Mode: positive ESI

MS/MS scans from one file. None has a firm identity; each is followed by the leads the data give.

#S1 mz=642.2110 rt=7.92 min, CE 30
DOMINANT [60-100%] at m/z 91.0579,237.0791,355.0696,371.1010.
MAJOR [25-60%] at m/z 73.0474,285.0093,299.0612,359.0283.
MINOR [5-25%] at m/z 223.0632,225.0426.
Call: Reads as siloxane background ion.

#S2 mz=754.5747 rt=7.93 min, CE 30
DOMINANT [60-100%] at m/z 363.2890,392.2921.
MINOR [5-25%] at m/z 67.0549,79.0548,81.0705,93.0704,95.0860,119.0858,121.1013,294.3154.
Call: The ion is C43H81NO7P+.

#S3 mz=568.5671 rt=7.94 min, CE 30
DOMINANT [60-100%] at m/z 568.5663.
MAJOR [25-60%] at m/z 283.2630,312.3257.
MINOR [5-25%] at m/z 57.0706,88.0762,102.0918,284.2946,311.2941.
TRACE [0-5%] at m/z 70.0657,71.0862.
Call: The ion is C36H74NO3+.

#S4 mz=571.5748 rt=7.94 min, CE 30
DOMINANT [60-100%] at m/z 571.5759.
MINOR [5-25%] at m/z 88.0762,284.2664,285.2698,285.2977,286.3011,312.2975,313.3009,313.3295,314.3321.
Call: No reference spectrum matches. Formula: undetermined. By mass alone: 88.0762 C4H10NO+.

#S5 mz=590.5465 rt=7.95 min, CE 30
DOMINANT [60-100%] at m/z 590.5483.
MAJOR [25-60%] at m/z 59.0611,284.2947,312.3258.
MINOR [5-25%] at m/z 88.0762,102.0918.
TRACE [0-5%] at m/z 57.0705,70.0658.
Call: The ion is C36H73NNaO3+. This ion alone may not settle the call.

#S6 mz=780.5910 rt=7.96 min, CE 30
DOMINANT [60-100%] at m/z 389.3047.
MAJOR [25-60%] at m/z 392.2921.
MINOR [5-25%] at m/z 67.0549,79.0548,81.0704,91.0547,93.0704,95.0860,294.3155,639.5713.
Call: The ion is C45H83NO7P+.

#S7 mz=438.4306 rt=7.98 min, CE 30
DOMINANT [60-100%] at m/z 158.1538 [C9H20NO+],396.3831.
MAJOR [25-60%] at m/z 200.2007 [C12H26NO+],438.4300 [C28H56NO2+ precursor].
MINOR [5-25%] at m/z 57.0705 [C4H9+],67.0548 [C5H7+],71.0862 [C5H11+],81.0704 [C6H9+],95.0859 [C7H11+].
TRACE [0-5%] at m/z 256.2635 [C16H34NO+ (loss of C12H22O)].
Call: Tentative composition C28H56NO2+.

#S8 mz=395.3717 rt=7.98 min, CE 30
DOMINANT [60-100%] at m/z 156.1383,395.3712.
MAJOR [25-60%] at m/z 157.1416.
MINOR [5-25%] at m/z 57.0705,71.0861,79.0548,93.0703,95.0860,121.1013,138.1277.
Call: Tentative composition C25H48NO2+. The selected precursor is its M+1 isotope peak.

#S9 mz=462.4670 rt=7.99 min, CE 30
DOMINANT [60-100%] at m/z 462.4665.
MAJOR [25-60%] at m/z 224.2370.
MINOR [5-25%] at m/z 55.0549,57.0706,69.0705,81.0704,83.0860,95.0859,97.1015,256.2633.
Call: Tentative composition C31H60NO+.

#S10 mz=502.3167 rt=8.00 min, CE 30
DOMINANT [60-100%] at m/z 264.2684.
MAJOR [25-60%] at m/z 67.0549 [C5H7+],81.0704 [C6H9+],95.0860 [C7H11+],109.1015 [C8H13+].
MINOR [5-25%] at m/z 57.0706 [C4H9+],69.0705 [C5H9+],83.0861 [C6H11+],123.1170 [C9H15+],256.2635 [C16H34NO+].
Call: The ion is C29H44NO6+. A better scan would help confirm this.

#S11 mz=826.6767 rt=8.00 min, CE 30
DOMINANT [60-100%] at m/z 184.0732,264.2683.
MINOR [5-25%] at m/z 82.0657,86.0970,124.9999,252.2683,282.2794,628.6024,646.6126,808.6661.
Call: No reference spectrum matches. Formula: undetermined. By mass alone: 86.0970 C5H12N+, 82.0657 C5H8N+.

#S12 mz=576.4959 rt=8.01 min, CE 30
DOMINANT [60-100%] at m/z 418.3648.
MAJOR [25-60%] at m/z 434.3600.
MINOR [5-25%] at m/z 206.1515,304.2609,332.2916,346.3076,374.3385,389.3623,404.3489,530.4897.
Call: Tentative composition C34H67NNaO4+. This ion alone may not settle the call.

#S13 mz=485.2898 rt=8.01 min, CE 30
DOMINANT [60-100%] at m/z 133.1012 [C10H13+].
MINOR [5-25%] at m/z 91.0547 [C7H7+ benzyl/tropylium].
TRACE [0-5%] at m/z 105.0702 [C8H9+].
Call: Likely CCCc1ccc(C2OC(C(O)CO)C3OC(c4ccc(CCC)cc4)OC(CCC)C3O2)cc1 (C29H40O6, [M+H]+). Class: Benzene and substituted derivatives.
Chance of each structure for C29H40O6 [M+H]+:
- CCCc1ccc(C2OC(C(O)CO)C3OC(c4ccc(CCC)cc4)OC(CCC)C3O2)cc1: 87%
- none of these: 13%

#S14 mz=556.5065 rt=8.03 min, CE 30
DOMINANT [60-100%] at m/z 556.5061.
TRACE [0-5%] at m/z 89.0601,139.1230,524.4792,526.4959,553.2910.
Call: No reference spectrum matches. Formula: undetermined. By mass alone: 139.1230 C8H15N2+, 89.0601 C4H9O2+. Possible markers: 89.0601 (polyethylene glycol unit).

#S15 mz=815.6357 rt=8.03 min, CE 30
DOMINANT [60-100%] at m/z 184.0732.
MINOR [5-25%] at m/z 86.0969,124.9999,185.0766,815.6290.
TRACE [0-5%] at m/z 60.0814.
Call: Lipid PC 38:2 (C46H88NO8P, [M+H]+); chains and positions are not fixed. The selected precursor is its M+1 isotope peak.
